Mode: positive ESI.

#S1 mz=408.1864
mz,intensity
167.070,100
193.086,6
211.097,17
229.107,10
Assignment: Peaks explained: 211.097 C11H15O4+, 167.070 C9H11O3+. [M+NH4]+ of C17H26O10; a weak lead is COc1cc(CC(O)CO)cc(OC)c1OC1OC(CO)C(O)C(O)C1O or something close to it. Eluted at 0.9 min.
Candidates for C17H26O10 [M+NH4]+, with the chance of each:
0.53 COc1cc(CC(O)CO)cc(OC)c1OC1OC(CO)C(O)C(O)C1O
0.10 Todatriol glucoside, COc1cc(CC(O)COC2OC(CO)C(O)C(O)C2O)cc(O)c1OC
0.06 COc1cc(CC(O)COC2OC(CO)C(O)C(O)C2O)cc(OC)c1O
0.31 something else

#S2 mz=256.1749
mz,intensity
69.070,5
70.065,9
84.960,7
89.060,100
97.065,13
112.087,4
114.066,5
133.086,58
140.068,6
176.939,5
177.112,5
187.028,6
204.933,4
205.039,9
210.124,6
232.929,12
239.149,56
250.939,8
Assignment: Precursor loses NH3 to 239.149. Assigned ions: 239.149 C10H23O6+, 177.112 C8H17O4+, 97.065 C6H9O+, 89.060 C4H9O2+. Likely pentaethylene glycol, OCCOCCOCCOCCOCCO (C10H22O6, [M+NH4]+). Class: Organooxygen compounds. Eluted at 0.9 min.
Candidates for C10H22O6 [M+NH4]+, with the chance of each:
0.86 pentaethylene glycol, OCCOCCOCCOCCOCCO
0.14 something else

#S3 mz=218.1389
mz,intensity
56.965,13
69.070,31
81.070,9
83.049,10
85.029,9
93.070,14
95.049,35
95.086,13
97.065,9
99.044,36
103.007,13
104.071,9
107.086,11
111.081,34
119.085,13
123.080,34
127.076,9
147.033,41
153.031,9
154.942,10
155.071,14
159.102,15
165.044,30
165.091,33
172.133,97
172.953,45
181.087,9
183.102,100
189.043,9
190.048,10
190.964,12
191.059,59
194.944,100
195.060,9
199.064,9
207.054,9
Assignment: Precursor loses H2O + NH3 to 183.102, CH2O2 to 172.133. The ion is C10H20NO4+. Eluted at 0.9 min.

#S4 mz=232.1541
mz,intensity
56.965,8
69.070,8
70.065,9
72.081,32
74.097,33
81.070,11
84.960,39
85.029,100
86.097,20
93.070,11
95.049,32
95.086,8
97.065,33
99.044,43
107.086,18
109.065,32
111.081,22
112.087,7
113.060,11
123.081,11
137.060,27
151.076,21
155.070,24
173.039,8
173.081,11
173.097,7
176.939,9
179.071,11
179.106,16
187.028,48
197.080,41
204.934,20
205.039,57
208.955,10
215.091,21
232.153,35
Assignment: Precursor loses C3H9N to 173.081, C6H10O4 to 86.097. Fragment formulas: 109.065 C7H9O+, 99.044 C5H7O2+, 97.065 C6H9O+, 85.029 C4H5O2+, 74.097 C4H12N+, 72.081 C4H10N+. Tentative composition C11H22NO4+. Eluted at 0.9 min.

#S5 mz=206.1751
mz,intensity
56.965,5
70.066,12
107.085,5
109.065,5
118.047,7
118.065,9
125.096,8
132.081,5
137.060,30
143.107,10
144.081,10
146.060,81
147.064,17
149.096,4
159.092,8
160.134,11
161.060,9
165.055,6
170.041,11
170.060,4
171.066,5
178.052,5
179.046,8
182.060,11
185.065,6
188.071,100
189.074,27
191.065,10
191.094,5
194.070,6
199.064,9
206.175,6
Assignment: Precursor loses C2H6O to 160.134. Tentative composition C10H24NO3+. Some main peaks are unassigned, so the spectrum may be mixed. Eluted at 0.9 min.

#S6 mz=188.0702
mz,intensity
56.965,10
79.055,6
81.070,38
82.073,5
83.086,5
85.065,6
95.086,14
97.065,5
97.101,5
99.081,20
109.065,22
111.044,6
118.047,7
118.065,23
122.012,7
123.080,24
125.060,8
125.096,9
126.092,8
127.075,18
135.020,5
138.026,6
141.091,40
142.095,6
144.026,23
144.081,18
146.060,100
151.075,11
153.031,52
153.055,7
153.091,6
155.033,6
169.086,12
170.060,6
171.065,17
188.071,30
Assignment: Precursor loses C2H2O to 146.060, CO2 to 144.081. Peaks explained: 146.060 C9H8NO+, 144.081 C10H10N+, 118.065 C8H8N+. The ion is C11H10NO2+. Eluted at 1.0 min.

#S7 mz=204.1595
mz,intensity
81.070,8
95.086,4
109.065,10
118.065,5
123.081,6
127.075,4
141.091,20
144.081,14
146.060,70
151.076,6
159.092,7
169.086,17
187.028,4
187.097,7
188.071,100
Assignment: Tentative composition C10H22NO3+. A better scan would help confirm this. Some main peaks are unassigned, so the spectrum may be mixed. Eluted at 1.0 min.

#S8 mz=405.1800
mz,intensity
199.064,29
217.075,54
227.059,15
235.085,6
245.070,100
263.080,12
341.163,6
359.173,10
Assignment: Ranked ion formulas (unconfirmed): C16H29N4O6S+ (score 0.22, explains 98%). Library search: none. Eluted at 1.0 min.

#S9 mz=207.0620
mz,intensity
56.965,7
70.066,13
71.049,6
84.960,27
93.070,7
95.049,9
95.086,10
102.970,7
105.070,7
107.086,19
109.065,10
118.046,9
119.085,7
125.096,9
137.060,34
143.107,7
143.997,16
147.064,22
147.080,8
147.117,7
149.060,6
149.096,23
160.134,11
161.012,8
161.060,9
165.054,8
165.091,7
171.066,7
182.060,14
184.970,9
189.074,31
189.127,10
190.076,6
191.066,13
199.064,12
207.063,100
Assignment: By mass alone: 107.086 C8H11+, 95.086 C7H11+, 93.070 C7H9+. Formula: undetermined. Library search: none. Eluted at 1.0 min.

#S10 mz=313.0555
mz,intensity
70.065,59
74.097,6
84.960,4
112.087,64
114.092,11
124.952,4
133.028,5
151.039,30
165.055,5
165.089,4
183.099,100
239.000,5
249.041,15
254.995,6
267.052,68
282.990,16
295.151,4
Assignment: Precursor loses CH2O2 to 267.052. By mass alone: 74.097 C4H12N+, 70.065 C4H8N+. Formula: undetermined. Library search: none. Eluted at 1.0 min.

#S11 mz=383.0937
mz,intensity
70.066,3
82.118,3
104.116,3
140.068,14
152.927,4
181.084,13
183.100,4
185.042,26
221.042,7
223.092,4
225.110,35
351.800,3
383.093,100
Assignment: Precursor loses C6H10O5 to 221.042. The ion is C15H20NaO10+. A better scan would help confirm this. Eluted at 1.0 min.

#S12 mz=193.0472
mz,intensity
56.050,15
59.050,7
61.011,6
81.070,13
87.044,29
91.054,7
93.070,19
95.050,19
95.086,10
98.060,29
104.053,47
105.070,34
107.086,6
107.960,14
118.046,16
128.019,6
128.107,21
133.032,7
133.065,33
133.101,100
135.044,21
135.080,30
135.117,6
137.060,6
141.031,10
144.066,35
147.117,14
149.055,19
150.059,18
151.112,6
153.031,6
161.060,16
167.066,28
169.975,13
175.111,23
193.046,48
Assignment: Tentative composition C8H10NaO4+. Another ion of the same compound would help confirm this. Some main peaks are unassigned, so the spectrum may be mixed. Eluted at 1.0 min.

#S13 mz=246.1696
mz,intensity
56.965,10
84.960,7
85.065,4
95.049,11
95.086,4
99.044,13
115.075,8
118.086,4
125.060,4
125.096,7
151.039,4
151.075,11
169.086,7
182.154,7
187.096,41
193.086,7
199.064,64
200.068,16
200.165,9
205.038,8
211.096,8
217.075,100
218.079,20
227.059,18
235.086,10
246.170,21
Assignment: Precursor loses C3H9N to 187.096. Peaks explained: 200.165 C11H22NO2+, 187.096 C9H15O4+, 151.075 C9H11O2+, 115.075 C6H11O2+, 99.044 C5H7O2+, 95.049 C6H7O+. Ion C12H24NO4+, likely [M]+ of C12H24NO4; structure open. Some main peaks are unassigned, so the spectrum may be mixed. Eluted at 1.0 min.

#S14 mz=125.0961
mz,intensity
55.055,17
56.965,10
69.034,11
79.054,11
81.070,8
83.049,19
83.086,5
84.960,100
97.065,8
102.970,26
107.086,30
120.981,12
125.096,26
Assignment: Precursor loses H2O to 107.086, C3H6 to 83.049, C2H6O to 79.054, C4H8 to 69.034. Tentative composition C8H13O+. Possibly formed in the source. Some main peaks are unassigned, so the spectrum may be mixed. Eluted at 1.0 min.

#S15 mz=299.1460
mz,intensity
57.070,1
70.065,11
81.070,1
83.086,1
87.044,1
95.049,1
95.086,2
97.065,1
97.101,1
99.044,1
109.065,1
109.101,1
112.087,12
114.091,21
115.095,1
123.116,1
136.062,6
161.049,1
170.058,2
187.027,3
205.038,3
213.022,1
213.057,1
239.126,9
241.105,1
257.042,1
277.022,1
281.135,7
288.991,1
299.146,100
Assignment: Precursor loses H2O to 281.135, C2H4O2 to 239.126. By mass alone: 109.101 C8H13+, 95.086 C7H11+, 70.065 C4H8N+. Formula: undetermined. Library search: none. Eluted at 1.1 min.

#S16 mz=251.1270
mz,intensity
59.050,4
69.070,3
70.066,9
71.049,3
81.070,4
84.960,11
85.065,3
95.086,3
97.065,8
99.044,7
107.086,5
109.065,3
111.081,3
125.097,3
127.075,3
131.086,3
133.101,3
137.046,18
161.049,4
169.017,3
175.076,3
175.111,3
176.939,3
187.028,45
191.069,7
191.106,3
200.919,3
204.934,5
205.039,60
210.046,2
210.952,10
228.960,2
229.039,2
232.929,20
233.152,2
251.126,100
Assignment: By mass alone: 107.086 C8H11+, 99.044 C5H7O2+, 70.066 C4H8N+. Formula: undetermined. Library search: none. Eluted at 1.1 min.

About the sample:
Species: Homo sapiens
MS platform: Q Exactive
Extract: ethanol-water (9:1)
Material: vagina
Method: C18 positive ESI, Q Exactive
Clinical group: healthy
Project: Amerindians UrbanizationGradient
MassIVE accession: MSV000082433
